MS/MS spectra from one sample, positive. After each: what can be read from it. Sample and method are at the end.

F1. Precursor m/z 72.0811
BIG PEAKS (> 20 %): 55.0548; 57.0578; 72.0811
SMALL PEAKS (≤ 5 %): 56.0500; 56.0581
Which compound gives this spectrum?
Tentative composition C4H10N+. Confidence 0.87. Retention 2.0 min.
Fragment ions: 72.0811 precursor; 56.0500 C3H6N+ loss of CH4; 55.0548 C4H7+ loss of NH3

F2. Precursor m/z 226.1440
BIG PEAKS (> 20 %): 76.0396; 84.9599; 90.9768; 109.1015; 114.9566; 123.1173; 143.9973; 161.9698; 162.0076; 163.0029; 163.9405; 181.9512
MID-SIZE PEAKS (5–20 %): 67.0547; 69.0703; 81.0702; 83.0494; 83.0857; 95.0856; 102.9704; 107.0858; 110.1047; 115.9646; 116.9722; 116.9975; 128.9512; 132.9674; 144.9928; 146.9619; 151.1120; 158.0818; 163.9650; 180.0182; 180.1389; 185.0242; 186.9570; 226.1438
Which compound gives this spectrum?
Ion C12H20NO3+, likely [M+H]+ of C12H19NO3; structure open. Some main peaks are unassigned, so the spectrum may be mixed. Retention 2.1 min.

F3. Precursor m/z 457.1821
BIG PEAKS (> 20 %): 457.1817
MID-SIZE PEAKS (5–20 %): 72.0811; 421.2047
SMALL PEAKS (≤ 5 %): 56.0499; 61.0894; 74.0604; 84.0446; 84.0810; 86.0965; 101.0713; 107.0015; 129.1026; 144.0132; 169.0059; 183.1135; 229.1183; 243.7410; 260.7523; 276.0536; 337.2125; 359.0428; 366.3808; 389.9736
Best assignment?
Precursor loses HCl to 421.2047. Fragments with one fitting formula: 129.1026 C6H13N2O+, 101.0713 C4H9N2O+, 86.0965 C5H12N+, 84.0810 C5H10N+, 84.0446 C4H6NO+, 74.0604 C3H8NO+, 72.0811 C4H10N+, 56.0499 C3H6N+. Retention 2.1 min.

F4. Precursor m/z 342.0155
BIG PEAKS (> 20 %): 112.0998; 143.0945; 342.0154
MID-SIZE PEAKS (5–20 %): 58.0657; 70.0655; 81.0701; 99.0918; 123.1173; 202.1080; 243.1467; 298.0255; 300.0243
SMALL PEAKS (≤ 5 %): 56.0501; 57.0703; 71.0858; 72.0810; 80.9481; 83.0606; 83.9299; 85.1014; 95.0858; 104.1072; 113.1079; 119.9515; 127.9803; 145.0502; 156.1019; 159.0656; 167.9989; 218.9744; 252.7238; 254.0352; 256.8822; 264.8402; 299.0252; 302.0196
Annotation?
Precursor loses CO2 to 298.0255. Fragments with one fitting formula: 123.1173 C9H15+, 113.1079 C6H13N2+, 104.1072 C5H14NO+, 99.0918 C5H11N2+, 95.0858 C7H11+, 85.1014 C6H13+, 83.0606 C4H7N2+, 81.0701 C6H9+, 72.0810 C4H10N+, 71.0858 C5H11+, 70.0655 C4H8N+, 58.0657 C3H8N+, 57.0703 C4H9+, 56.0501 C3H6N+. Retention 2.1 min.

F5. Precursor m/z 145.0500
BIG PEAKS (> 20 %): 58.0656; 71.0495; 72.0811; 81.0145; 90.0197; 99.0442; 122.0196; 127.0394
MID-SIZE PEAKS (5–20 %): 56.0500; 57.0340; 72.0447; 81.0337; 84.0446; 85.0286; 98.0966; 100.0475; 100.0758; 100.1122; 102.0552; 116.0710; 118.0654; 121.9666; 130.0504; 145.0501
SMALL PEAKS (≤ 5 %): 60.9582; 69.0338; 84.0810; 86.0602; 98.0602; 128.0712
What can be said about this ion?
Ion formula C6H9O4+; adduct and structure open. Some main peaks are unassigned, so the spectrum may be mixed. Retention 2.1 min.

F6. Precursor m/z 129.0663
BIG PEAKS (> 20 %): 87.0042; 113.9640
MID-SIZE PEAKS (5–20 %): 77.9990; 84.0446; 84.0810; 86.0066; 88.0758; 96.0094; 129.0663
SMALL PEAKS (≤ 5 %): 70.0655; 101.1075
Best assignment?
Ion formula C5H9N2O2+; adduct and structure open. This ion alone may not settle the call. Some main peaks are unassigned, so the spectrum may be mixed. Retention 2.1 min.

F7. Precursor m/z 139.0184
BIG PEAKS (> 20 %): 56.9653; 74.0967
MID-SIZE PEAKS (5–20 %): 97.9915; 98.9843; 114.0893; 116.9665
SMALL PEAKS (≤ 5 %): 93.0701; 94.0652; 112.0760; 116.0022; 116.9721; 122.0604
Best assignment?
Reads as inorganic or metal-containing ion. A better scan would help confirm this. Confidence 0.78. Retention 2.1 min.

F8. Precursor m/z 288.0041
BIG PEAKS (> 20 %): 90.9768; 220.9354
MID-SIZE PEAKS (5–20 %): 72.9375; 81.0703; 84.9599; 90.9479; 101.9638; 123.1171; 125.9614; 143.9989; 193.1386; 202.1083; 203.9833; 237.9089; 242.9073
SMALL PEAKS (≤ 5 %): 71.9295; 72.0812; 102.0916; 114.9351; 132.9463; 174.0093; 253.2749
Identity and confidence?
Reads as inorganic or metal-containing ion. A better scan would help confirm this. Confidence 0.78. Retention 2.2 min.

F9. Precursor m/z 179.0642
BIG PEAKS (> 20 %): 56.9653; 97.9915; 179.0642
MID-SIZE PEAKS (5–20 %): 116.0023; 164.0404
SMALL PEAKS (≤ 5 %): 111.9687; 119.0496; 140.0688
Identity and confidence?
Tentative composition C9H11N2S+. This spectrum alone may not be enough to confirm it. Retention 2.2 min.

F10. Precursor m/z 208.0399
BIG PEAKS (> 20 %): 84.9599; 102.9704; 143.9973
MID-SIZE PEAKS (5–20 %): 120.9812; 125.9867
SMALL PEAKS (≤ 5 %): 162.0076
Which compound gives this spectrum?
Likely calcium adduct ion: CaC7H10N3O2+. Confidence 0.80. Retention 2.2 min.

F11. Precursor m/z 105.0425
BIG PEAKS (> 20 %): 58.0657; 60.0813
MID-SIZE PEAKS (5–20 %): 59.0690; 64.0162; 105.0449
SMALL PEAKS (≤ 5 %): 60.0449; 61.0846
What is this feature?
Ion formula C4H6N2Na+; adduct and structure open. This ion alone may not settle the call. Retention 2.2 min.

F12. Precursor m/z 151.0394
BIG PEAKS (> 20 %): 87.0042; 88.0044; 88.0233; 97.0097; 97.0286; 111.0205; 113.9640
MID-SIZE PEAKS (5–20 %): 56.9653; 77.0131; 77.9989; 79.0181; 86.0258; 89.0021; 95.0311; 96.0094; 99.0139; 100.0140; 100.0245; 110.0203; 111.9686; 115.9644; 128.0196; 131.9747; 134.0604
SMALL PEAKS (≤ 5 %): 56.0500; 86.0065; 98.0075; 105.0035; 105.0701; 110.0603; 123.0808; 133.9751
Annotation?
Fragments with one fitting formula: 97.0286 C5H5O2+, 79.0181 C5H3O+. Retention 2.2 min.

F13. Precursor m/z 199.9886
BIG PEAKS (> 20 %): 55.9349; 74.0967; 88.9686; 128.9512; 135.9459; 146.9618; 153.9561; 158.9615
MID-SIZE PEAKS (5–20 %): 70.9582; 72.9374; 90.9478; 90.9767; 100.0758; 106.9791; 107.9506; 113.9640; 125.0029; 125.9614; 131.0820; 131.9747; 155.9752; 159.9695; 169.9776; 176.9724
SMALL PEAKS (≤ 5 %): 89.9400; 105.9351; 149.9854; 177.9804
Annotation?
Reads as inorganic or metal-containing ion. Confidence 0.80. Retention 2.2 min.

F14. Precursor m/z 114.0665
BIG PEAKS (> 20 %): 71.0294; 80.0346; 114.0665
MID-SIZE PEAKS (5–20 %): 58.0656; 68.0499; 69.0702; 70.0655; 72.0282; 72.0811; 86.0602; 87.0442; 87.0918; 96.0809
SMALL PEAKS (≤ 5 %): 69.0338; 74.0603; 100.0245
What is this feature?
Tentative composition C4H8N3O+. This spectrum alone may not be enough to confirm it. Some main peaks are unassigned, so the spectrum may be mixed. Retention 2.2 min.

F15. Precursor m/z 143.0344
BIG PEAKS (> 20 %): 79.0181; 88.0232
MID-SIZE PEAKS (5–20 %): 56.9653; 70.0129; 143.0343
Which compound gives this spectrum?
Tentative composition C6H7O4+. A better scan would help confirm this. Confidence 0.70. Retention 2.3 min.
Fragment ions: 143.0343 precursor; 79.0181 C5H3O+ loss of CH2O2 + H2O

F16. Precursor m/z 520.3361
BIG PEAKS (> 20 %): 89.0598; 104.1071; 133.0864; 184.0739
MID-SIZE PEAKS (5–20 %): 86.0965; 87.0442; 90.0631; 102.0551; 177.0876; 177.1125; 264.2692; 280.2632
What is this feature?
Fragments with one fitting formula: 133.0864 C6H13O3+, 104.1071 C5H14NO+, 102.0551 C4H8NO2+, 89.0598 C4H9O2+, 87.0442 C4H7O2+, 86.0965 C5H12N+. Retention 2.3 min.

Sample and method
Organism or sample type: Mus musculus
Mass spectrometer: Q Exactive
Preparation in this study: Blood plasma untargeted LC-MS/MS on a Q Exactive.
Time: 10 weeks
Material: blood plasma
Title: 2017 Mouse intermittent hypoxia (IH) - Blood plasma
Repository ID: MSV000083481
